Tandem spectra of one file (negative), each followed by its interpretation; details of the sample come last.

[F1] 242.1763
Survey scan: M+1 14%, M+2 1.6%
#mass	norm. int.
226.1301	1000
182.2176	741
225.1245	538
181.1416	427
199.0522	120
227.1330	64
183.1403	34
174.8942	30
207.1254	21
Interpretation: Ion formula probably C13H24NO3-. This scan alone may not settle the call. Some main peaks are unassigned, so the spectrum may be mixed. Elutes at 62.8 min. CE 35.

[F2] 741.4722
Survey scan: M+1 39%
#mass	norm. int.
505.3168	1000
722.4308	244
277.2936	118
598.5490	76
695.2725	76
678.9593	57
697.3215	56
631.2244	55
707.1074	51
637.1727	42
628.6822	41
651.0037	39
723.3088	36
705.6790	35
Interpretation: Tentative formulas, best first: C40H70O10P- 0.19; C47H65O7- 0.18. Elutes at 63.0 min. CE 35.

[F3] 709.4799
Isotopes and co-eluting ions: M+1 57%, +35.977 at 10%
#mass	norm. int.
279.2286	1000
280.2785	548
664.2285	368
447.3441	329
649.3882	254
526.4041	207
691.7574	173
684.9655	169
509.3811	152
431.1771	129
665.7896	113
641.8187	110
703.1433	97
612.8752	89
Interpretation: Ion formula probably C40H70O8P-. Some main peaks are unassigned, so the spectrum may be mixed. Elutes at 63.8 min. CE 35.

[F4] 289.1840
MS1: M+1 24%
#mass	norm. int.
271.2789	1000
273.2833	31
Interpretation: Ion formula probably C15H29O3S-. This scan alone may not settle the call. Some main peaks are unassigned, so the spectrum may be mixed. Elutes at 64.0 min. CE 35.

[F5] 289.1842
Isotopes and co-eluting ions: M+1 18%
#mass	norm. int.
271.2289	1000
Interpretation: Ion formula probably C15H29O3S-. This scan alone may not settle the call. Some main peaks are unassigned, so the spectrum may be mixed. Elutes at 64.0 min. CE 35.

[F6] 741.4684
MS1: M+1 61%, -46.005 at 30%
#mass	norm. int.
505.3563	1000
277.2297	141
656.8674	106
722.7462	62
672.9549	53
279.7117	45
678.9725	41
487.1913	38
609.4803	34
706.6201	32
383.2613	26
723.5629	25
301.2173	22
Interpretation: Tentative formulas, best first: C42H65N2O9- 0.12. Elutes at 64.5 min. CE 35.

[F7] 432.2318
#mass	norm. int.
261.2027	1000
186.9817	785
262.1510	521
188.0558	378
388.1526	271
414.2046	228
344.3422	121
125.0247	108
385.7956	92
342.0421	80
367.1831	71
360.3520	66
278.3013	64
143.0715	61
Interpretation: No annotation. Elutes at 64.7 min. CE 35.

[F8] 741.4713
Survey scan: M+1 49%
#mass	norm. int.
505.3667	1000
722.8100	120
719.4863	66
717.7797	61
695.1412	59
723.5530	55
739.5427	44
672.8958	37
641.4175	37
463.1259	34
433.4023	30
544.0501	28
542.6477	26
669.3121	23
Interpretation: Tentative formulas, best first: C40H70O10P- 0.33. Elutes at 65.0 min. CE 35.

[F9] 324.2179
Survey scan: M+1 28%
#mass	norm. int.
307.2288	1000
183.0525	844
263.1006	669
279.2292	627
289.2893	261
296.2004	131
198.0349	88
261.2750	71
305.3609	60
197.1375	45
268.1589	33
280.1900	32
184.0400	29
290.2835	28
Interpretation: Ion formula probably C18H30NO4-. Some main peaks are unassigned, so the spectrum may be mixed. Elutes at 65.4 min. CE 35.

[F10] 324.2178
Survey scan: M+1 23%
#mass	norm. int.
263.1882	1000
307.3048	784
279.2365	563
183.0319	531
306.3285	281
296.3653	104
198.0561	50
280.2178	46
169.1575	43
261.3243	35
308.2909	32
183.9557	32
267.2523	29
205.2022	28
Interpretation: Ion formula probably C18H30NO4-. Some main peaks are unassigned, so the spectrum may be mixed. Elutes at 65.4 min. CE 35.

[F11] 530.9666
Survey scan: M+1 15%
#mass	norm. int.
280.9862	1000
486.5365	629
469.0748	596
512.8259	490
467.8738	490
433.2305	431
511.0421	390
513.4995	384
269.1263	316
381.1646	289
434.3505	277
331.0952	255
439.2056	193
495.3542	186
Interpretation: Ion formula probably C14H12O20P-. Some main peaks are unassigned, so the spectrum may be mixed. Elutes at 65.5 min. CE 35.

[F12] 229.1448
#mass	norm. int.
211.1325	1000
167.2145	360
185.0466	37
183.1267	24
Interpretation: C12H21O4-; most likely C12H22O4 as [M-H]-. No structure assigned. Elutes at 65.6 min. CE 35.

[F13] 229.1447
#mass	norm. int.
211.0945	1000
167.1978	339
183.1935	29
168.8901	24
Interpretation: Ion formula probably C12H21O4-. Some main peaks are unassigned, so the spectrum may be mixed. Elutes at 65.7 min. CE 35.

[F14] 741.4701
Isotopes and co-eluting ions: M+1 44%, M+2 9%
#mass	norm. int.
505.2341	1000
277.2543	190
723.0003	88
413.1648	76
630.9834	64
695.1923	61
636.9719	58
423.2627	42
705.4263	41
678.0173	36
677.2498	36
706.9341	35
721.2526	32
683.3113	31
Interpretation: Tentative formulas, best first: C42H65N2O9- 0.15. Elutes at 65.8 min. CE 35.

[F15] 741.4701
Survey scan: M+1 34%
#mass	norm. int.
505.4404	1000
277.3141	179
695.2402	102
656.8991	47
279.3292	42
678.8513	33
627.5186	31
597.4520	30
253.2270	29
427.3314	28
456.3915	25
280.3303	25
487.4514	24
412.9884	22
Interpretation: Tentative formulas, best first: C42H65N2O9- 0.15. Elutes at 66.0 min. CE 35.

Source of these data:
MS platform: LTQ-FT (Thermo Fisher Scientific)
Sample: blank or medium control
Project: LC-MS analysis of parsley
Repository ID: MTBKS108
